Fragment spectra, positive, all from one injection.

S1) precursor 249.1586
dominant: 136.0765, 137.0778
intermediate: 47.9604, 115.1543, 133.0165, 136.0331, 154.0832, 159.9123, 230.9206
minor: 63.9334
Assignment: Ion formula C12H22N2NaO2+; adduct and structure open. A better scan would help confirm this. Some main peaks are unassigned, so the spectrum may be mixed. Observed at 2.7 min.

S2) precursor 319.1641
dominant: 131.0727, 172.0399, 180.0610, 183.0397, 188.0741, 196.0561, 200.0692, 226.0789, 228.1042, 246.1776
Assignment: Tentatively Fluvoxamine, COCCCCC(=NOCCN)c1ccc(C(F)(F)F)cc1 (C15H21F3N2O2, [M+H]+). Likely class: Benzene and substituted derivatives. Observed at 3.7 min.
Ranked candidates for C15H21F3N2O2 [M+H]+: Fluvoxamine, COCCCCC(=NOCCN)c1ccc(C(F)(F)F)cc1 (61%) | other (39%)
Annotated peaks: 200.0692 = C10H9F3N+ | 196.0561 = C7H9F3NO2+ | 180.0610 = C7H9F3NO+

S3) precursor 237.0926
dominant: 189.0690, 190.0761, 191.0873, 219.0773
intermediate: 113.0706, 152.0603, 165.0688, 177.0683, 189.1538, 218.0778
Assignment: Ion formula probably C16H13O2+. Observed at 3.1 min.
Ranked candidates for C16H12O2 [M+H]+: 3,4-diphenyl-5H-furan-2-one, O=C1OCC(c2ccccc2)=C1c1ccccc1 (11%) | 4,5-Dihydroxy-4,5-dihydropyrene, OC1c2cccc3ccc4cccc(c4c23)C1O (4%) | other (85%)
Annotated peaks: 219.0773 = C16H11O+ loss of H2O | 189.0690 = C15H9+ loss of CH4O2 | 177.0683 = C14H9+ loss of C2H4O2 | 165.0688 = C13H9+ loss of C3H4O2

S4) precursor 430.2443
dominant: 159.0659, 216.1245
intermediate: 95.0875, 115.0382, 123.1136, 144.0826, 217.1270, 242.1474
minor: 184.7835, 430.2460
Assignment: [M+H]+ of C21H35NO8, probably COC(=O)CCC(=O)OCCN1C(C)(C)CC(OC(=O)CCC(=O)OC)CC1(C)C. Observed at 3.4 min.
Ranked candidates for C21H35NO8 [M+H]+: COC(=O)CCC(=O)OCCN1C(C)(C)CC(OC(=O)CCC(=O)OC)CC1(C)C (72%) | other (28%)
Annotated peaks: 430.2460 = precursor | 216.1245 = C10H18NO4+ | 159.0659 = C7H11O4+ (piece *CCOC(=O)CCC(=O)OC) | 115.0382 = C5H7O3+ (piece *C(=O)CCC(=O)OC)

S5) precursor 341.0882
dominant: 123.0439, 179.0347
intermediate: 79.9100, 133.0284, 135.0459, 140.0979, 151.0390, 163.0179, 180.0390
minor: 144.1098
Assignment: [M+H]+ of C15H16O9; probably Esculin, O=c1ccc2cc(OC3OC(CO)C(O)C(O)C3O)c(O)cc2o1 or a near isomer. Likely class: Coumarins and derivatives. Observed at 2.9 min.
Ranked candidates for C15H16O9 [M+H]+: Daphnin, O=c1ccc2ccc(OC3OC(CO)C(O)C(O)C3O)c(O)c2o1 (25%) | Cichoriin, O=c1ccc2cc(O)c(OC3OC(CO)C(O)C(O)C3O)cc2o1 (14%) | O=c1oc2cc(OC3OC(CO)C(O)C(O)C3O)ccc2cc1O (11%) | Esculin, O=c1ccc2cc(OC3OC(CO)C(O)C(O)C3O)c(O)cc2o1 (9%) | O=c1ccc2c(O)cc(OC3OC(CO)C(O)C(O)C3O)cc2o1 (7%) | other (34%)
Annotated peaks: 179.0347 = C9H7O4+ | 151.0390 = C8H7O3+ | 133.0284 = C8H5O2+ | 123.0439 = C7H7O2+

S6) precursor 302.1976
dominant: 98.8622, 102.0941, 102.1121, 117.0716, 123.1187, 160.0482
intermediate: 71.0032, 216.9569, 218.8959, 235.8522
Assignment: Ion formula C15H28NO5+; adduct and structure open. A better scan would help confirm this. Some main peaks are unassigned, so the spectrum may be mixed. Observed at 2.8 min.

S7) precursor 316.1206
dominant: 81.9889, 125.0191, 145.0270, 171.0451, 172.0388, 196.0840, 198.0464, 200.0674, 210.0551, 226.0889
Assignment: Ion formula probably C17H19ClN3O+. A better scan would help confirm this. Some main peaks are unassigned, so the spectrum may be mixed. Observed at 4.1 min.

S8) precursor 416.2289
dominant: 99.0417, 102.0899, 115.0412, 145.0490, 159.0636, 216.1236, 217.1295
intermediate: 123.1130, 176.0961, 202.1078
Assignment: Ion C20H34NO8+, likely [M+H]+ of C20H33NO8; structure open. A better scan would help confirm this. Observed at 3.2 min.
Ranked candidates for C20H33NO8 [M+H]+: COC(=O)CCC(=O)OCCN1C(C)(C)CC(OC(=O)CCC(=O)O)CC1(C)C (in silico) (16%) | other (84%)
Annotated peaks: 216.1236 = C10H18NO4+ | 202.1078 = C9H16NO4+ | 159.0636 = C7H11O4+ | 145.0490 = C6H9O4+ | 102.0899 = C5H12NO+

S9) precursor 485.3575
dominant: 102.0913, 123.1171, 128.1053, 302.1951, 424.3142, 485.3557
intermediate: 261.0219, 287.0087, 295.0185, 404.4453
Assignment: Ion formula probably C26H49N2O6+. Observed at 2.9 min.
Ranked candidates for C26H48N2O6 [M+H]+: CC1(C)CC(OC(=O)CCC(=O)OC2CC(C)(C)N(CCO)C(C)(C)C2)CC(C)(C)N1CCO (19%) | CCON1C(C)(C)CC(OC(=O)CCC(=O)OC2CC(C)(C)N(OCC)C(C)(C)C2)CC1(C)C (9%) | CC(O)N1C(C)(C)CC(OC(=O)CCC(=O)OC2CC(C)(C)N(C(C)O)C(C)(C)C2)CC1(C)C (6%) | other (66%)
Annotated peaks: 485.3557 = precursor | 302.1951 = C15H28NO5+ | 128.1053 = C7H14NO+ | 123.1171 = C9H15+ | 102.0913 = C5H12NO+

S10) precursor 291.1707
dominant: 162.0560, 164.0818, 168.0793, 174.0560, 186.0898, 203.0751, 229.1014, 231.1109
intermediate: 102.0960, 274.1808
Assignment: Tentatively Procaterol, CCC(NC(C)C)C(O)c1ccc(O)c2nc(O)ccc12 (C16H22N2O3, [M+H]+). Some main peaks are unassigned, so the spectrum may be mixed. Observed at 2.8 min.

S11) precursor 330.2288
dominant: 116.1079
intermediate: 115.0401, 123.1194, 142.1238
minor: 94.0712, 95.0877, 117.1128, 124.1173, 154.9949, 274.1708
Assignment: Ion C17H32NO5+, likely [M+H]+ of C17H31NO5; structure open. A better scan would help confirm this. Observed at 3.1 min.
Annotated peaks: 142.1238 = C8H16NO+ | 116.1079 = C6H14NO+ | 115.0401 = C5H7O3+

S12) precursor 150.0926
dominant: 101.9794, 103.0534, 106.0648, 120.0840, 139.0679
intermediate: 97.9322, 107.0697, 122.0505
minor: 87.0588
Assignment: Ion C9H12NO+, likely [M+H]+ of C9H11NO; structure open. Some main peaks are unassigned, so the spectrum may be mixed. Observed at 3.8 min.

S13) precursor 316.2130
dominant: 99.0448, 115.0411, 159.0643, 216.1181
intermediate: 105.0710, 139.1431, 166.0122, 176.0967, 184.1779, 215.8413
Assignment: Ion formula probably C16H30NO5+. A better scan would help confirm this. Some main peaks are unassigned, so the spectrum may be mixed. Observed at 2.9 min.

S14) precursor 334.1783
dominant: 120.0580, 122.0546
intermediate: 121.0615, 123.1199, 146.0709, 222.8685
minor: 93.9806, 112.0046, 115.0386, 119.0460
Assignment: Tentatively Adiphenine, CCN(CC)CCOC(=O)C(c1ccccc1)c1ccccc1 (C20H25NO2, [M+Na]+). This ion alone may not settle the call. Observed at 3.2 min.
Annotated peaks: 119.0460 = C6H8NaO+

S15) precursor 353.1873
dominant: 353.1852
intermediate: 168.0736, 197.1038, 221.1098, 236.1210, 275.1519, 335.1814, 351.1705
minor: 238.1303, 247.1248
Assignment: Ion formula probably C21H25N2O3+. Observed at 3.6 min.

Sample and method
Instrument: maXis
Run details: run type: standard; extract: methanol; dose: 10 µM
Study: NIH Pharmacologically Active Library
MassIVE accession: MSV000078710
